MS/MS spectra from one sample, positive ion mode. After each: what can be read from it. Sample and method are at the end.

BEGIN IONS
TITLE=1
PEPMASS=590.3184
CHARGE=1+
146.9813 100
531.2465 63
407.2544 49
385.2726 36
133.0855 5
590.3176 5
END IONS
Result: Probably LPC 22:6, C30H50NO7P, as [M+Na]+. Observed at 14.0 min.
Peak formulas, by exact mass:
  146.9813 = C2H5NaO4P+
  385.2726 = C25H37O3+
  531.2465 = C27H41NaO7P+ (loss of C3H9N)
  590.3176 = C30H50NNaO7P+ (precursor)

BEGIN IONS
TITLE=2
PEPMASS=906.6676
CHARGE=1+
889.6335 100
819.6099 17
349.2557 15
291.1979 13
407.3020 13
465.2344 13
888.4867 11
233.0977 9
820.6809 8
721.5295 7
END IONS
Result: Ion formula C45H96NO16+; adduct and structure open. This scan alone may not settle the call. Observed at 13.9 min.

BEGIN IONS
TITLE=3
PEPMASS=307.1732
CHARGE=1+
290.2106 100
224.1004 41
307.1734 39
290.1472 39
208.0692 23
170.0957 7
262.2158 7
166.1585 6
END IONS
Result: Ion formula probably C18H26ClN2+. The selected precursor is its M+2 isotope peak. Observed at 13.8 min.

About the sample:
Sample origin: Mus musculus
Mass spectrometer: LTQ Orbitrap Velos
Strain: C57BL/6J
Treatment: West Nile virus E218A mutant
Material: brain cortex
Method: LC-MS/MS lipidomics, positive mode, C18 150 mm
Time: 2 days
Extract: MPLEx chloroform/methanol, lipid phase
Project: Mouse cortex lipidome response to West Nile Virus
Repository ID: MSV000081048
